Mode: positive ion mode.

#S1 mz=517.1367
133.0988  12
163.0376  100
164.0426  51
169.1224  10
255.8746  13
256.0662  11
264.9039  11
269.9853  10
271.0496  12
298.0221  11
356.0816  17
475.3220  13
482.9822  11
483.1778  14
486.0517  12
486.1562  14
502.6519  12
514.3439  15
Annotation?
Fragments with one fitting formula: 169.1224 C10H17O2+. tR 3.1 min.

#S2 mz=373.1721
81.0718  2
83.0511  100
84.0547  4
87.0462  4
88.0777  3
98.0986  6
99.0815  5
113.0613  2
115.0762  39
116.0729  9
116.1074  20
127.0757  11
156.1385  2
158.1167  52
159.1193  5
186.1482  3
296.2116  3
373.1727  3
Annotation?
Best ion formula, uncertain: C18H26N2NaO5+. This ion alone may not settle the call. tR 3.1 min.

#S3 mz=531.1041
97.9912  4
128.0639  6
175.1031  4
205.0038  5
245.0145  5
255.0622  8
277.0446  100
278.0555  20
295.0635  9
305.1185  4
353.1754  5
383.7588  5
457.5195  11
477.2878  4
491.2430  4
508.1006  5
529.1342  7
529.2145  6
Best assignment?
The ion is C30H20NaO8+. This scan alone may not settle the call. tR 3.3 min.

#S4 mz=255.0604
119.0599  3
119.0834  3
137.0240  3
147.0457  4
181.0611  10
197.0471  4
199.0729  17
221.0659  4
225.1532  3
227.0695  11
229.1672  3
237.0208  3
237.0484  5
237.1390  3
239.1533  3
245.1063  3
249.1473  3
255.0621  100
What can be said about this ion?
Neutral losses: C2H2O3 to 181.0611. Fragments with one fitting formula: 119.0599 C7H7N2+. tR 3.3 min.

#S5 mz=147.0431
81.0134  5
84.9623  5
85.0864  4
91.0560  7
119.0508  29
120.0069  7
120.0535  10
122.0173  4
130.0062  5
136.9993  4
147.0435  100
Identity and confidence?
The ion is C9H7O2+. This scan alone may not settle the call. tR 3.4 min.

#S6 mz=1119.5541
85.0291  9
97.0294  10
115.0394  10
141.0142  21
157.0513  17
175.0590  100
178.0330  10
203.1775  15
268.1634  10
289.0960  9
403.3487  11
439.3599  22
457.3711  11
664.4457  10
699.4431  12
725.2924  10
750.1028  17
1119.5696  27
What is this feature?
Fragments with one fitting formula: 115.0394 C5H7O3+, 85.0291 C4H5O2+. tR 3.6 min.

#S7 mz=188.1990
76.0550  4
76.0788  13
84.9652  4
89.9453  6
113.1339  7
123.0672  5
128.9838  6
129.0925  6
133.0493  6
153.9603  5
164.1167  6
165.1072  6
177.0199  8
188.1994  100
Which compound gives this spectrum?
Best ion formula, uncertain: C11H26NO+. This scan alone may not settle the call. tR 3.7 min.

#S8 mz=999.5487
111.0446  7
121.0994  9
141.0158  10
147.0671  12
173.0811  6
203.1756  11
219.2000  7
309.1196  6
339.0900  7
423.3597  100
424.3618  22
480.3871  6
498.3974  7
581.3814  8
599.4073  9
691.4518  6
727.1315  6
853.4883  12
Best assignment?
Neutral losses: C6H10O4 to 853.4883. Fragments with one fitting formula: 111.0446 C6H7O2+. tR 5.6 min.

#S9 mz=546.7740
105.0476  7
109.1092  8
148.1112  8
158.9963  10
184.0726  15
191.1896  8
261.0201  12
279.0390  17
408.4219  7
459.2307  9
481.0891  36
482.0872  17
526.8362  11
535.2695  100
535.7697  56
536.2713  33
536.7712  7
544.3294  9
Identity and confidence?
Fragments with one fitting formula: 148.1112 C10H14N+. tR 5.8 min.

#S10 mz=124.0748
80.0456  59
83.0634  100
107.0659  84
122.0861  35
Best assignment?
Best ion formula, uncertain: C7H10NO+. tR 10.5 min.

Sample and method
Sample origin: Homo sapiens
MS platform: impact
Preparation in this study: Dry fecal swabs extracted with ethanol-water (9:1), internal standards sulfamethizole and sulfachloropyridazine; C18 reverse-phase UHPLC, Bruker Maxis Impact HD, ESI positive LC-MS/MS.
Run details: method: C18 reverse phase, ESI positive, Maxis Impact HD; time: day 12; extract: ethanol-water (9:1); material: feces; clinical group: healthy
Title: Malawi Legume Study
Repository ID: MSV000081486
